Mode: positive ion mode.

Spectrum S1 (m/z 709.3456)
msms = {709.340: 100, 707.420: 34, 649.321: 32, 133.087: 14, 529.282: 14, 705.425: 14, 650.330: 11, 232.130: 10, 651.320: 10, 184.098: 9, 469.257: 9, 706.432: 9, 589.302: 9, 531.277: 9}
Mass differences fit C2H4O2 to 649.321, C6H12O6 to 529.282. RT = 6.1 min

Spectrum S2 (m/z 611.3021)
msms = {611.304: (100, "precursor"), 609.327: 33, 551.287: (28, "C29H43O10+ (H5NaO2 lost)"), 371.222: 12, 173.132: (10, "C13H17+"), 229.194: (9, "C17H25+"), 431.237: 8, 491.259: (7, "C25H40NaO8+"), 549.306: (6, "C28H46NaO9+ (CH2O3 lost)"), 492.257: (6, "C23H40O11+•"), 159.115: 5, 131.087: 5, 289.215: 5, 552.292: 4}
Ion formula probably C29H48NaO12+. This scan alone may not settle the call. RT = 6.1 min

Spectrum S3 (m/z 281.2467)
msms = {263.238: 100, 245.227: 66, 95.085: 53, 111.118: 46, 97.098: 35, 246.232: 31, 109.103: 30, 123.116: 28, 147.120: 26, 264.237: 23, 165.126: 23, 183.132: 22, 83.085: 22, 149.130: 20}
Ion formula C18H33O2+; adduct and structure open. This scan alone may not settle the call. RT = 6.1 min

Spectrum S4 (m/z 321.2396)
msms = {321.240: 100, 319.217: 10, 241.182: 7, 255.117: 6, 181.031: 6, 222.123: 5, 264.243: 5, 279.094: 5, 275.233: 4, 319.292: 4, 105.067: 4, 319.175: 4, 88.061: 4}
Ion formula probably C18H34NaO3+. This scan alone may not settle the call. RT = 6.1 min

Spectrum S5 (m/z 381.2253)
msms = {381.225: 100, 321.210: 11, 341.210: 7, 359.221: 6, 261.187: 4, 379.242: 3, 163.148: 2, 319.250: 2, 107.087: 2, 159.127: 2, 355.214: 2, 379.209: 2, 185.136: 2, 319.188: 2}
Ion formula probably C19H34NaO6+. This scan alone may not settle the call. RT = 6.2 min

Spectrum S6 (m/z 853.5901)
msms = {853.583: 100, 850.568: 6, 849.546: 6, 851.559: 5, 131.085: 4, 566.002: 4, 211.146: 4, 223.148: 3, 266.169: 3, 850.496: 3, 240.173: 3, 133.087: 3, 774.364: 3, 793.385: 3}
Ion formula probably C42H86NaO15+. Another ion of the same compound would help confirm this. RT = 6.2 min

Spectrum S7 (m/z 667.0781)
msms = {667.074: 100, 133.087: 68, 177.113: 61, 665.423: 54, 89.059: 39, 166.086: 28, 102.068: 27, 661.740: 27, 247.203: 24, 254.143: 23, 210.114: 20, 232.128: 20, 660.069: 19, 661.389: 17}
Small ions: 89.059 C4H9O2+. Possible markers: 89.059 (polyethylene glycol unit). RT = 6.2 min

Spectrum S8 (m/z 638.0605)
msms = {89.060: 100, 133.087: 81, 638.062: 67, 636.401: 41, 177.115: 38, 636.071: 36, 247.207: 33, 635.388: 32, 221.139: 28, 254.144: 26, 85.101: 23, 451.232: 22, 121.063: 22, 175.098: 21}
Small ions: 89.060 C4H9O2+, 85.101 C6H13+. Possible markers: 89.060 (polyethylene glycol unit). RT = 6.2 min

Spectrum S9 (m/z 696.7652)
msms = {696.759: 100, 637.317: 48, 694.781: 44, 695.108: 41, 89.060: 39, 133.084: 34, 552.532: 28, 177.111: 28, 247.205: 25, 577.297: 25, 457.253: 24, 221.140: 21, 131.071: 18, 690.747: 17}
Small ions: 89.060 C4H9O2+. Possible markers: 89.060 (polyethylene glycol unit). RT = 6.2 min

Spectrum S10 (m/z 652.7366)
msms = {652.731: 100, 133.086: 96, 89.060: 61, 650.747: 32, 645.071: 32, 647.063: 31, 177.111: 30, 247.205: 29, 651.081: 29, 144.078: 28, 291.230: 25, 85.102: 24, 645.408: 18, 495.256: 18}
Small ions: 133.086 C6H13O3+, 89.060 C4H9O2+, 85.102 C6H13+. Possible markers: 133.086 (polyethylene glycol unit), 89.060 (polyethylene glycol unit). RT = 6.2 min

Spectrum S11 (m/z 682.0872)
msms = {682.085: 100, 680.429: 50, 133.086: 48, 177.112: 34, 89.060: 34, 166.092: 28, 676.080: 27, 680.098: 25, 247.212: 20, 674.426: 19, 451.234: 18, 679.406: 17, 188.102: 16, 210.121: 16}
Small ions: 133.086 C6H13O3+, 89.060 C4H9O2+. Possible markers: 133.086 (polyethylene glycol unit), 89.060 (polyethylene glycol unit). RT = 6.2 min

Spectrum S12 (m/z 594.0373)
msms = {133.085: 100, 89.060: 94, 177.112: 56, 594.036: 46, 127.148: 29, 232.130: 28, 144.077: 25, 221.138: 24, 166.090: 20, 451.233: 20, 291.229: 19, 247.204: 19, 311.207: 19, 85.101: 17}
Small ions: 127.148 C9H19+, 89.060 C4H9O2+, 85.101 C6H13+. Possible markers: 89.060 (polyethylene glycol unit). RT = 6.2 min

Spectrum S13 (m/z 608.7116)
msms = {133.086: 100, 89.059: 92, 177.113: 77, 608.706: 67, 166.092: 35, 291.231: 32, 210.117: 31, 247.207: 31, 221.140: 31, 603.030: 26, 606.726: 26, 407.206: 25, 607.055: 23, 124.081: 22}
Small ions: 133.086 C6H13O3+, 89.059 C4H9O2+. Possible markers: 133.086 (polyethylene glycol unit), 89.059 (polyethylene glycol unit). RT = 6.2 min

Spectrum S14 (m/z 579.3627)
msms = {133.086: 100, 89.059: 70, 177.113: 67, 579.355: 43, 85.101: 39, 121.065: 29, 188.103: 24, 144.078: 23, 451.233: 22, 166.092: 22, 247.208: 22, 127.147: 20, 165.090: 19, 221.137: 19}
Small ions: 127.147 C9H19+, 121.065 C8H9O+, 89.059 C4H9O2+, 85.101 C6H13+. Possible markers: 89.059 (polyethylene glycol unit). Tentative formulas, best first: C31H51N2O8+ 0.17. RT = 6.2 min

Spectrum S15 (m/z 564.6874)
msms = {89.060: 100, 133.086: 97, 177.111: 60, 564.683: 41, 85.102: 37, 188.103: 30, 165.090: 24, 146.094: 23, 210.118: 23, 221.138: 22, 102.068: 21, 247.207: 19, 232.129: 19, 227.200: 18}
Small ions: 133.086 C6H13O3+, 89.060 C4H9O2+, 85.102 C6H13+. Possible markers: 133.086 (polyethylene glycol unit), 89.060 (polyethylene glycol unit). RT = 6.2 min

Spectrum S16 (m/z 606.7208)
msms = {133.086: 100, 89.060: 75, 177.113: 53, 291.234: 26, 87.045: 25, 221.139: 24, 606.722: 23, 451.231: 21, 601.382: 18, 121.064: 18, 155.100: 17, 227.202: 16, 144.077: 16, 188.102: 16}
Small ions: 89.060 C4H9O2+, 87.045 C4H7O2+. Possible markers: 89.060 (polyethylene glycol unit). RT = 6.2 min

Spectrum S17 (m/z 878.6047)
msms = {227.201: (100, "C14H27O2+"), 878.608: (46, "precursor"), 228.205: 21, 133.086: (16, "C6H13O3+"), 89.060: (14, "C4H9O2+"), 877.080: 9, 876.571: 8, 247.208: 5, 861.579: (4, "C42H85O17+ (NH3 lost)"), 177.115: 4, 87.045: 4, 175.094: 3, 683.384: 3, 221.139: 2}
[M+NH4]+ of C42H84O17; probably CCCCCCCCCCCC(=O)OCCOCCOCCOCCOCCOCCOCCOCCOCCOCCOCCOCCOCCOCCOCCO or a near isomer. RT = 6.2 min.
Structure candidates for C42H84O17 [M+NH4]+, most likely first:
CCCCCCCCCCCC(=O)OCCOCCOCCOCCOCCOCCOCCOCCOCCOCCOCCOCCOCCOCCOCCO: 0.74
something else: 0.26

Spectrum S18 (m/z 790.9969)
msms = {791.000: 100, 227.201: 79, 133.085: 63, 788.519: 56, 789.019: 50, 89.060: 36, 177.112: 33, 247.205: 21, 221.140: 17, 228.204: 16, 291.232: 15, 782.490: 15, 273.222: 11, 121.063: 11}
Small ions: 89.060 C4H9O2+. Possible markers: 89.060 (polyethylene glycol unit). RT = 6.2 min

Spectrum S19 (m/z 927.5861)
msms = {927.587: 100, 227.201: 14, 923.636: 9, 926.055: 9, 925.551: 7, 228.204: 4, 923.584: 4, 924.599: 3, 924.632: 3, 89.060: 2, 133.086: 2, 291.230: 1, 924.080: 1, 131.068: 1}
Ion formula probably C44H88NaO18+. This scan alone may not settle the call. RT = 6.2 min

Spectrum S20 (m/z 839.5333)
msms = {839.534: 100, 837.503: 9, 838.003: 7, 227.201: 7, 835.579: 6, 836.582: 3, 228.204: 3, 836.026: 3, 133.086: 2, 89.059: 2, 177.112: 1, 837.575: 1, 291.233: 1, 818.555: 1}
Ion formula probably C40H80NaO16+. RT = 6.2 min

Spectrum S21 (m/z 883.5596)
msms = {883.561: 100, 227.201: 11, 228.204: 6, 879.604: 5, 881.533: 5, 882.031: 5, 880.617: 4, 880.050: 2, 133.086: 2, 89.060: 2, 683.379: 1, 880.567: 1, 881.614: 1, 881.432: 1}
Tentatively CCCCCCCCCCCC(=O)OCCOCCOCCOCCOCCOCCOCCOCCOCCOCCOCCOCCOCCOCCOCCO or a related isomer (C42H84O17, [M+Na]+). RT = 6.2 min

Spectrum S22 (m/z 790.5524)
msms = {227.201: (100, "C14H27O2+"), 790.552: (53, "precursor"), 228.203: 13, 133.086: (10, "C6H13O3+"), 89.060: (9, "C4H9O2+"), 773.526: (5, "C38H77O15+ (NH3 lost)"), 177.113: (5, "C8H17O4+"), 789.023: 4, 788.518: 4, 271.226: 2, 291.233: 2, 87.044: 2, 247.203: 2, 221.137: 2}
[M+NH4]+ of C38H76O15; probably CCCCCCCCCCCC(=O)OCCOCCOCCOCCOCCOCCOCCOCCOCCOCCOCCOCCOCCO or a near isomer. RT = 6.3 min.
Structure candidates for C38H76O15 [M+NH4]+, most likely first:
CCCCCCCCCCCC(=O)OCCOCCOCCOCCOCCOCCOCCOCCOCCOCCOCCOCCOCCO: 0.74
something else: 0.26

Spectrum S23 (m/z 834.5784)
msms = {227.201: (100, "C14H27O2+"), 834.580: (57, "precursor"), 228.204: 13, 133.086: (10, "C6H13O3+"), 89.059: (6, "C4H9O2+"), 817.560: 5, 177.111: (4, "C8H17O4+"), 832.552: 3, 833.042: 3, 87.043: 2, 818.549: 2, 773.528: 1, 271.229: 1, 134.090: 1}
[M+NH4]+ of C40H80O16; probably CCCCCCCCCCCC(=O)OCCOCCOCCOCCOCCOCCOCCOCCOCCOCCOCCOCCOCCOCCO or a near isomer. RT = 6.3 min.
Structure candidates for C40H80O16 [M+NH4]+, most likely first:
CCCCCCCCCCCC(=O)OCCOCCOCCOCCOCCOCCOCCOCCOCCOCCOCCOCCOCCOCCO: 0.76
something else: 0.24

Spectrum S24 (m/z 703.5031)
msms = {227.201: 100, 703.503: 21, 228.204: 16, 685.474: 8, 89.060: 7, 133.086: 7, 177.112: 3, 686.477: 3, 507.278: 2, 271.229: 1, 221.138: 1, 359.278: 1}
Ion formula probably C34H72NO13+. What was isolated is the M+1 isotope of that ion. RT = 6.3 min

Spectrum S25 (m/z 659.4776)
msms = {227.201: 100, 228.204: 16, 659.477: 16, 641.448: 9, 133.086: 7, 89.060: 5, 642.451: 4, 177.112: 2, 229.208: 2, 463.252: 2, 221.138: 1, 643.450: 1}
Small ions: 133.086 C6H13O3+, 89.060 C4H9O2+. RT = 6.3 min

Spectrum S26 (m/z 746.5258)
msms = {227.201: (100, "C14H27O2+"), 746.527: (53, "precursor"), 228.204: 15, 133.086: (7, "C6H13O3+"), 729.500: (6, "C36H73O14+ (NH3 lost)"), 89.060: (6, "C4H9O2+"), 177.113: 3, 730.505: 2, 271.225: 2, 685.472: 1, 551.305: 1, 229.210: 1, 87.045: 1, 221.139: 1}
[M+NH4]+ of C36H72O14; probably CCCCCCCCCCCC(=O)OCCOCCOCCOCCOCCOCCOCCOCCOCCOCCOCCOCCO or a near isomer. Likely class: Fatty Acyls. RT = 6.3 min.
Structure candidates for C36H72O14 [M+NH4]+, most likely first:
CCCCCCCCCCCC(=O)OCCOCCOCCOCCOCCOCCOCCOCCOCCOCCOCCOCCO: 0.72
something else: 0.28

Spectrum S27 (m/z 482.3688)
msms = {227.201: (100, "C14H27O2+"), 228.204: 15, 465.342: (12, "C24H49O8+ (NH3 lost)"), 482.369: (7, "precursor"), 466.348: 3, 133.086: 2, 89.060: 1}
[M+NH4]+ of C24H48O8; probably CCCCCCCCCCCC(=O)OCCOCCOCCOCCOCCOCCO or a near isomer. RT = 6.4 min.
Structure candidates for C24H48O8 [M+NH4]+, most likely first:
CCCCCCCCCCCC(=O)OCCOCCOCCOCCOCCOCCO: 0.77
something else: 0.23

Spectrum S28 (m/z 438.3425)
msms = {227.201: (100, "C14H27O2+"), 228.204: 17, 421.315: (11, "C22H45O7+ (NH3 lost)"), 438.343: (3, "precursor"), 133.090: 2, 89.058: 1, 229.208: 1, 422.317: 1, 423.327: 1}
[M+NH4]+ of C22H44O7; probably CCCCCCCCCCCC(=O)OCCOCCOCCOCCOCCO or a near isomer. RT = 6.4 min.
Structure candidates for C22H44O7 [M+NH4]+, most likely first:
CCCCCCCCCCCC(=O)OCCOCCOCCOCCOCCO: 0.75
something else: 0.25

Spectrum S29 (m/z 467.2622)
msms = {227.200: (100, "C14H27O2+"), 467.261: (84, "precursor"), 228.204: 24, 465.284: 18, 407.242: 15, 464.281: 6, 149.132: (5, "C11H17+"), 287.197: (4, "C17H28NaO2+"), 133.089: 4, 347.217: 4, 121.103: 3, 345.240: 3, 205.194: 3, 135.118: 3}
C23H40NaO8+; most likely C23H40O8 as [M+Na]+. No structure assigned. RT = 6.4 min

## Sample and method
Sample origin: Homo sapiens
Instrument: maXis impact HD
Preparation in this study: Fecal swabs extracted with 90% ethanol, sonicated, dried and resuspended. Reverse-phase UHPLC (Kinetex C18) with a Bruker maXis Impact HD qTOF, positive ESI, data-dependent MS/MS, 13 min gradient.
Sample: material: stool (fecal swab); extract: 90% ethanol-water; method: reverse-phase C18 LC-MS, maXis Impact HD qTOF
Project: American Gut Phase 1 - Metabolomics
Keywords: human, stool, fecal, metabolome
Accession: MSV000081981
